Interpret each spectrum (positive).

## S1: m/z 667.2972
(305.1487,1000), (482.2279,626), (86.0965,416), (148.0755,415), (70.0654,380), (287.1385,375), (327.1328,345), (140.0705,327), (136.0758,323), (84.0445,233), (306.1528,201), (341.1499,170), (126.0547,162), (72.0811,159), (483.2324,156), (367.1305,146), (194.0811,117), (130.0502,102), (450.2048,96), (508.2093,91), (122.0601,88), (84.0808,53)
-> Tentative composition C34H43N4O10+. Confidence 0.52. Retention 2.6 min.
Annotated peaks: 70.0654: C4H8N+; 72.0811: C4H10N+; 84.0445: C4H6NO+; 84.0808: C5H10N+; 86.0965: C5H12N+; 122.0601: C7H8NO+; 126.0547: C6H8NO2+; 130.0502: C5H8NO3+; 136.0758: C8H10NO+; 140.0705: C7H10NO2+; 148.0755: C9H10NO+; 194.0811: C10H12NO3+; 287.1385: C16H19N2O3+; 305.1487: C16H21N2O4+; 327.1328: C18H19N2O4+; 341.1499: C19H21N2O4+; 450.2048: C25H28N3O5+; 482.2279: C26H32N3O6+

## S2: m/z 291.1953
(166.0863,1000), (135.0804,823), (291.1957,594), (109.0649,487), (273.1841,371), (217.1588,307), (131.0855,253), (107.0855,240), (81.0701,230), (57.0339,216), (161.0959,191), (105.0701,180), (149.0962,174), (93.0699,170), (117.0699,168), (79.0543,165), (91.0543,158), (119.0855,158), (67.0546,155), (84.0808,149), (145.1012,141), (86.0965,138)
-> Mass differences fit H2O to 273.1841. By mass alone: 145.1012 C11H13+, 131.0855 C10H11+, 119.0855 C9H11+, 117.0699 C9H9+, 107.0855 C8H11+, 105.0701 C8H9+, 93.0699 C7H9+, 91.0543 C7H7+, 86.0965 C5H12N+, 84.0808 C5H10N+, 81.0701 C6H9+, 79.0543 C6H7+, 67.0546 C5H7+, 57.0339 C3H5O+. Retention 2.6 min.

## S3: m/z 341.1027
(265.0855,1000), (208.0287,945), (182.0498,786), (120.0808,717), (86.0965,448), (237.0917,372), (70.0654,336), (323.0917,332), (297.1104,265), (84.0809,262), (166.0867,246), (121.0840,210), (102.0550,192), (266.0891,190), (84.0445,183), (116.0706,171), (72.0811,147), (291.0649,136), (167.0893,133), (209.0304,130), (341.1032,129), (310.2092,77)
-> Mass differences fit H2O to 323.0917. By mass alone: 120.0808 C8H10N+, 116.0706 C5H10NO2+, 102.0550 C4H8NO2+, 86.0965 C5H12N+, 84.0809 C5H10N+, 84.0445 C4H6NO+, 72.0811 C4H10N+, 70.0654 C4H8N+. Retention 2.6 min.

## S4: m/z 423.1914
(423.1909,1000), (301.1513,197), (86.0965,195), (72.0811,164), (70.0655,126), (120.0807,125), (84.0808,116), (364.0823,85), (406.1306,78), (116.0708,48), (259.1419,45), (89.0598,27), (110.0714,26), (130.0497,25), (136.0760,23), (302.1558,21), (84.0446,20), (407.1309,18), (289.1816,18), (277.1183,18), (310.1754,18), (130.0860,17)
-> Tentative composition C22H28N2NaO5+. Another ion of the same compound would help confirm this. Confidence 0.50. Retention 2.6 min.
Annotated peaks: 70.0655: C4H8N+; 72.0811: C4H10N+; 84.0446: C4H6NO+; 84.0808: C5H10N+; 86.0965: C5H12N+; 116.0708: C5H10NO2+; 120.0807: C8H10N+; 130.0497: C5H8NO3+; 130.0860: C6H12NO2+; 136.0760: C8H10NO+; 259.1419: C13H20N2NaO2+; 289.1816: C18H25O3+; 301.1513: C15H22N2NaO3+; 423.1909: C22H28N2NaO5+ precursor

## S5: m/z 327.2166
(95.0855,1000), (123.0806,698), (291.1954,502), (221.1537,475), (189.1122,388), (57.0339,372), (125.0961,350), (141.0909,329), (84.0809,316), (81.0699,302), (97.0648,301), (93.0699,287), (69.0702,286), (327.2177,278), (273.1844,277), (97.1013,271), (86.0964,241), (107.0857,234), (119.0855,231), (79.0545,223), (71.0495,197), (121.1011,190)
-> Mass differences fit 2 H2O to 291.1954, 3 H2O to 273.1844. By mass alone: 119.0855 C9H11+, 107.0857 C8H11+, 97.1013 C7H13+, 95.0855 C7H11+, 93.0699 C7H9+, 86.0964 C5H12N+, 84.0809 C5H10N+, 81.0699 C6H9+, 79.0545 C6H7+, 71.0495 C4H7O+, 69.0702 C5H9+, 57.0339 C3H5O+. Retention 2.6 min.

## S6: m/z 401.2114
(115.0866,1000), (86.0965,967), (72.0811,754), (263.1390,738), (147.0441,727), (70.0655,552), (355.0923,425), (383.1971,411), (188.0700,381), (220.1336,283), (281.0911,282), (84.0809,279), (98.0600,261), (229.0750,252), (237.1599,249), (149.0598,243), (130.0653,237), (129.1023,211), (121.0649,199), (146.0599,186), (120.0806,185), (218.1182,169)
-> By mass alone: 130.0653 C9H8N+, 120.0806 C8H10N+, 115.0866 C5H11N2O+, 86.0965 C5H12N+, 84.0809 C5H10N+, 72.0811 C4H10N+, 70.0655 C4H8N+. Retention 2.6 min.

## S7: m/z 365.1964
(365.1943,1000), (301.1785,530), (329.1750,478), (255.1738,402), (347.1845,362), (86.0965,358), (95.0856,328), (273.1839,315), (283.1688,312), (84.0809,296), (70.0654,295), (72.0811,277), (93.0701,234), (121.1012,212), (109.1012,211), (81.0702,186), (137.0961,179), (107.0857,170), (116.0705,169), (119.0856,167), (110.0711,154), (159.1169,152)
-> Formula candidates: C21H25N4O2+ 0.59. The first would be C21H24N4O2 as [M+H]+. If C21H25N4O2+: main product ions: 347.1845 C21H23N4O+, 329.1750 C21H21N4+, 283.1688 C19H23O2+, 255.1738 C18H23O+, 159.1169 C12H15+, 137.0961 C9H13O+, 119.0856 C9H11+, 116.0705 C5H10NO2+, 110.0711 C5H8N3+, 109.1012 C8H13+, 107.0857 C8H11+, 95.0856 C7H11+, 93.0701 C7H9+, 86.0965 C5H12N+, 84.0809 C5H10N+, 81.0702 C6H9+, 72.0811 C4H10N+, 70.0654 C4H8N+. Mass differences fit H2O to 347.1845, 2 H2O to 329.1750. Retention 2.6 min.

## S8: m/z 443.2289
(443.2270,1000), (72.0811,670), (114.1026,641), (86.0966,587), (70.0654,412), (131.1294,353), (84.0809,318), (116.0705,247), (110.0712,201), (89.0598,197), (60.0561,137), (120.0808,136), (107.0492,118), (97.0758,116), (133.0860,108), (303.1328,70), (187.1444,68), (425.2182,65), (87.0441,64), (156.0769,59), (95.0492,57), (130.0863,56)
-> Ion C23H31N4O5+, likely [M+H]+ of C23H30N4O5; structure open. A better scan would help confirm this. Confidence 0.92. Retention 2.6 min.
Annotated peaks: 70.0654: C4H8N+; 72.0811: C4H10N+; 84.0809: C5H10N+; 86.0966: C5H12N+; 87.0441: C4H7O2+; 95.0492: C6H7O+; 97.0758: C5H9N2+; 107.0492: C7H7O+; 110.0712: C5H8N3+; 114.1026: C5H12N3+; 116.0705: C5H10NO2+; 120.0808: C8H10N+; 130.0863: C6H12NO2+; 131.1294: C5H15N4+; 156.0769: C6H10N3O2+; 187.1444: C9H19N2O2+; 303.1328: C16H19N2O4+; 425.2182: C23H29N4O4+; 443.2270: C23H31N4O5+ precursor

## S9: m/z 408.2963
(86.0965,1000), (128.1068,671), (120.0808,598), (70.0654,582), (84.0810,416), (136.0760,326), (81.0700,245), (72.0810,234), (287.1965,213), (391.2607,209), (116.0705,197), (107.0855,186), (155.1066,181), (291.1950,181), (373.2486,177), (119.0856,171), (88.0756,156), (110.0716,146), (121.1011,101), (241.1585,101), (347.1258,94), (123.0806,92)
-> Formula candidates: C20H42NO7+ 0.39. By mass alone: 136.0760 C8H10NO+, 120.0808 C8H10N+, 119.0856 C9H11+, 116.0705 C5H10NO2+, 107.0855 C8H11+, 88.0756 C4H10NO+, 86.0965 C5H12N+, 84.0810 C5H10N+, 81.0700 C6H9+, 72.0810 C4H10N+, 70.0654 C4H8N+. Retention 2.6 min.

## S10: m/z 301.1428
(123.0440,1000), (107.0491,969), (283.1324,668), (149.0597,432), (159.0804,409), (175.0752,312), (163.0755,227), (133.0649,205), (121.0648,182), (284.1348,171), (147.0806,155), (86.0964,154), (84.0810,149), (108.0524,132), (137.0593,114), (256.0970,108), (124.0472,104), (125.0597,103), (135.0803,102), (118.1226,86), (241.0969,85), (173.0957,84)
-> Mass differences fit H2O to 283.1324. By mass alone: 118.1226 C6H16NO+, 86.0964 C5H12N+, 84.0810 C5H10N+. Retention 2.6 min.

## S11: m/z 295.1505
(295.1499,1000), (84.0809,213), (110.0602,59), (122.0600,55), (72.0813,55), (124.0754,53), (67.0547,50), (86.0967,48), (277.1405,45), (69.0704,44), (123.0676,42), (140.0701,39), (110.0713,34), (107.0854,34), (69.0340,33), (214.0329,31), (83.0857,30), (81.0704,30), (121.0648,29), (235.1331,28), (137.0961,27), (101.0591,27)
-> Formula candidates: C11H23N2O7+ 0.18; C12H27N2O2S2+ 0.09. Mass differences fit H2O to 277.1405. By mass alone: 107.0854 C8H11+, 86.0967 C5H12N+, 84.0809 C5H10N+, 83.0857 C6H11+, 81.0704 C6H9+, 72.0813 C4H10N+, 69.0704 C5H9+, 69.0340 C4H5O+, 67.0547 C5H7+. Retention 2.6 min.

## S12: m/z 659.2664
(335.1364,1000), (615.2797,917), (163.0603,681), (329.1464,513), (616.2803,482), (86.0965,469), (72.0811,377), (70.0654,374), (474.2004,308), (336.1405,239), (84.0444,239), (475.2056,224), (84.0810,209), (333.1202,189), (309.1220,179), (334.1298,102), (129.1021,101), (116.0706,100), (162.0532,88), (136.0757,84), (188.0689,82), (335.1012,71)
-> Tentative composition C33H40N4NaO9+. Confidence 0.74. Retention 2.6 min.
Annotated peaks: 70.0654: C4H8N+; 72.0811: C4H10N+; 84.0444: C4H6NO+; 84.0810: C5H10N+; 86.0965: C5H12N+; 116.0706: C5H10NO2+; 129.1021: C6H13N2O+; 136.0757: C8H10NO+; 162.0532: C7H9NNaO2+; 163.0603: C6H11O5+; 188.0689: C9H11NNaO2+; 615.2797: C32H40N4NaO7+

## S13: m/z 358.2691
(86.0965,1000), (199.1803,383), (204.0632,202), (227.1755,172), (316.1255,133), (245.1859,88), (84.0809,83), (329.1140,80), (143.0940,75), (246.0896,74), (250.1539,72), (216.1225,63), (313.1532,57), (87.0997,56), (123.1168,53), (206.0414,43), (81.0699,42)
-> Tentatively Leu-Leu-Ile, CCC(C)C(NC(=O)C(CC(C)C)NC(=O)C(N)CC(C)C)C(=O)O or a related isomer (C18H35N3O4, [M+H]+). Confidence 0.50. Retention 2.6 min.
Annotated peaks: 81.0699: C6H9+; 84.0809: C5H10N+; 86.0965: C5H12N+; 123.1168: C9H15+; 199.1803: C11H23N2O+; 216.1225: C10H18NO4+; 227.1755: C12H23N2O2+; 245.1859: C12H25N2O3+

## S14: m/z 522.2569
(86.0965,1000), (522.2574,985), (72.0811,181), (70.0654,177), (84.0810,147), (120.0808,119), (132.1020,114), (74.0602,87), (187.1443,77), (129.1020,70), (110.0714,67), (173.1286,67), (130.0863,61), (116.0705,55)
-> Tentative composition C27H37N3NaO6+. Another ion of the same compound would help confirm this. Confidence 0.67. Retention 2.6 min.
Annotated peaks: 70.0654: C4H8N+; 72.0811: C4H10N+; 74.0602: C3H8NO+; 84.0810: C5H10N+; 86.0965: C5H12N+; 110.0714: C5H8N3+; 116.0705: C5H10NO2+; 120.0808: C8H10N+; 129.1020: C6H13N2O+; 130.0863: C6H12NO2+; 132.1020: C6H14NO2+; 173.1286: C8H17N2O2+; 187.1443: C9H19N2O2+; 522.2574: C27H37N3NaO6+ precursor

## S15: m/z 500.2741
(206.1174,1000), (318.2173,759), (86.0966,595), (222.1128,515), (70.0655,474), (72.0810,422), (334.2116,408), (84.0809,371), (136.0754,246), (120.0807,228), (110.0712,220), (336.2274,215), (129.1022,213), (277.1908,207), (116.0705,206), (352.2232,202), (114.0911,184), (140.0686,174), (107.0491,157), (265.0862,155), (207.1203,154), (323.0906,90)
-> Tentative composition C27H38N3O6+. Confidence 0.51. Retention 2.7 min.
Annotated peaks: 70.0655: C4H8N+; 72.0810: C4H10N+; 84.0809: C5H10N+; 86.0966: C5H12N+; 107.0491: C7H7O+; 110.0712: C5H8N3+; 114.0911: C6H12NO+; 116.0705: C5H10NO2+; 120.0807: C8H10N+; 129.1022: C6H13N2O+; 136.0754: C8H10NO+; 206.1174: C12H16NO2+; 222.1128: C12H16NO3+; 265.0862: C17H13O3+; 277.1908: C16H25N2O2+; 318.2173: C18H28N3O2+; 334.2116: C18H28N3O3+; 336.2274: C18H30N3O3+; 352.2232: C18H30N3O4+
Candidates for C27H37N3O6 [M+H]+, with the chance of each: 12% CC(=O)NCCCCN(CCCNC(=O)CCc1ccc(O)cc1)C(=O)CCc1ccc(O)c(O)c1 (in silico); 88% other

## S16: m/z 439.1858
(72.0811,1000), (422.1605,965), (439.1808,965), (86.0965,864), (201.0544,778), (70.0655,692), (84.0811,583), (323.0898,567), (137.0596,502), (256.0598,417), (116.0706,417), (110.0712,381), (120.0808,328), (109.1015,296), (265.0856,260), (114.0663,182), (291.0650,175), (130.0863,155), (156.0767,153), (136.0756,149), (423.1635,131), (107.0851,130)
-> Formula candidates: C16H31N4O8S+ 0.53. If C16H31N4O8S+: fragment formulas: 422.1605 C16H28N3O8S+, 323.0898 C11H19N2O7S+, 291.0650 C10H15N2O6S+, 265.0856 C9H17N2O5S+, 256.0598 C6H14N3O6S+, 156.0767 C6H10N3O2+, 137.0596 C8H9O2+, 136.0756 C8H10NO+, 130.0863 C6H12NO2+, 120.0808 C8H10N+, 116.0706 C5H10NO2+, 114.0663 C4H8N3O+, 110.0712 C5H8N3+, 109.1015 C8H13+, 107.0851 C8H11+, 86.0965 C5H12N+, 84.0811 C5H10N+, 72.0811 C4H10N+, 70.0655 C4H8N+. Mass differences fit NH3 to 422.1605. Retention 2.7 min.

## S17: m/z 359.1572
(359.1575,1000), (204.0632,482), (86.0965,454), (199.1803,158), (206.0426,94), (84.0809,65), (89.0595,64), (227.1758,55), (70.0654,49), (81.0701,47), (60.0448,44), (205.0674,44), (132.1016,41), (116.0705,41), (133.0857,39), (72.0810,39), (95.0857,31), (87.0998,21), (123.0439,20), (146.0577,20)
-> Ion C17H24N2NaO5+, likely [M+Na]+ of C17H24N2O5; structure open. Confidence 0.75. Retention 2.7 min.
Annotated peaks: 60.0448: C2H6NO+; 70.0654: C4H8N+; 72.0810: C4H10N+; 81.0701: C6H9+; 84.0809: C5H10N+; 86.0965: C5H12N+; 95.0857: C7H11+; 116.0705: C5H10NO2+; 123.0439: C7H7O2+; 132.1016: C6H14NO2+; 146.0577: C7H9NNaO+; 204.0632: C9H11NNaO3+; 206.0426: C8H9NNaO4+; 359.1575: C17H24N2NaO5+ precursor

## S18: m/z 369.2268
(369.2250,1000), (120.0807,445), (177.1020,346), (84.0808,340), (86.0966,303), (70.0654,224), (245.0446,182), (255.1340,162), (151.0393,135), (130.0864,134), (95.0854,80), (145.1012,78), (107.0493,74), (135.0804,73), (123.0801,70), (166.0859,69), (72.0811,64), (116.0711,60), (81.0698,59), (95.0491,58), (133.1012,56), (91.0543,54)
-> By mass alone: 145.1012 C11H13+, 133.1012 C10H13+, 120.0807 C8H10N+, 116.0711 C5H10NO2+, 95.0854 C7H11+, 91.0543 C7H7+, 86.0966 C5H12N+, 84.0808 C5H10N+, 81.0698 C6H9+, 72.0811 C4H10N+, 70.0654 C4H8N+. Retention 2.7 min.

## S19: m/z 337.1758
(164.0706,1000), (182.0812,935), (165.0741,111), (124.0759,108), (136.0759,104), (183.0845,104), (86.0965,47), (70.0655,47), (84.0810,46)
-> Ion C17H25N2O5+, likely [M+H]+ of C17H24N2O5; structure open. A better scan would help confirm this. Confidence 0.80. Retention 2.7 min.
Annotated peaks: 70.0655: C4H8N+; 84.0810: C5H10N+; 86.0965: C5H12N+; 124.0759: C7H10NO+; 136.0759: C8H10NO+; 164.0706: C9H10NO2+; 182.0812: C9H12NO3+

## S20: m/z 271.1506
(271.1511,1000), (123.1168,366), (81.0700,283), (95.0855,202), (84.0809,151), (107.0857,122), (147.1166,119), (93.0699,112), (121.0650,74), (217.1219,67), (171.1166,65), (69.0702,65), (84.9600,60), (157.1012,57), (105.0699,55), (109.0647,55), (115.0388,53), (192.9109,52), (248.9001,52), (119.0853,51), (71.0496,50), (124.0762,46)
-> Formula candidates: C9H23N2O7+ 0.61. The first would be C9H22N2O7 as [M+H]+. If C9H23N2O7+: fragments: 124.0762 C7H10NO+, 121.0650 C8H9O+, 115.0388 C5H7O3+, 109.0647 C7H9O+, 107.0857 C8H11+, 105.0699 C8H9+, 95.0855 C7H11+, 93.0699 C7H9+, 84.0809 C5H10N+, 81.0700 C6H9+, 71.0496 C4H7O+, 69.0702 C5H9+. Retention 2.7 min.

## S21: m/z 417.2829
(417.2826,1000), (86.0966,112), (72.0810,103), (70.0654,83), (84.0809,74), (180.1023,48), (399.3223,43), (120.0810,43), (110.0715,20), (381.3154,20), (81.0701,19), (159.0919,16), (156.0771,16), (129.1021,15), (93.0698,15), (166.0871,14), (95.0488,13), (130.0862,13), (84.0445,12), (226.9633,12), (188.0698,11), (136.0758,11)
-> By mass alone: 166.0871 C9H12NO2+, 120.0810 C8H10N+, 93.0698 C7H9+, 86.0966 C5H12N+, 84.0809 C5H10N+, 84.0445 C4H6NO+, 81.0701 C6H9+, 72.0810 C4H10N+, 70.0654 C4H8N+. Retention 2.7 min.

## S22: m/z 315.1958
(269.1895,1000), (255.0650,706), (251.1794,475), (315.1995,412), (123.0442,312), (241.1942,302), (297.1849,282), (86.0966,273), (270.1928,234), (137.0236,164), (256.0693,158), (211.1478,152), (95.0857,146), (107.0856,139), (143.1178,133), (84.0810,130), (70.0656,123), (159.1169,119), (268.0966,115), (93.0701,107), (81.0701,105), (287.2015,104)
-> Mass differences fit H2O to 297.1849, CH2O2 to 269.1895, CH2O2 + H2O to 251.1794, C2H2O3 to 241.1942. By mass alone: 159.1169 C12H15+, 107.0856 C8H11+, 95.0857 C7H11+, 93.0701 C7H9+, 86.0966 C5H12N+, 84.0810 C5H10N+, 81.0701 C6H9+, 70.0656 C4H8N+. Retention 2.7 min.

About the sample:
Species: Mus musculus
Mass spectrometer: Q Exactive
Preparation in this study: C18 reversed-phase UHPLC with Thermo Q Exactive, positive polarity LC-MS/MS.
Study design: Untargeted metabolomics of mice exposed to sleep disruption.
Treatment: sleep disruption (group not specified)
Strain: C57BL/6N
Method: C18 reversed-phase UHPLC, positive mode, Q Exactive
Project: ONR MouseStudy
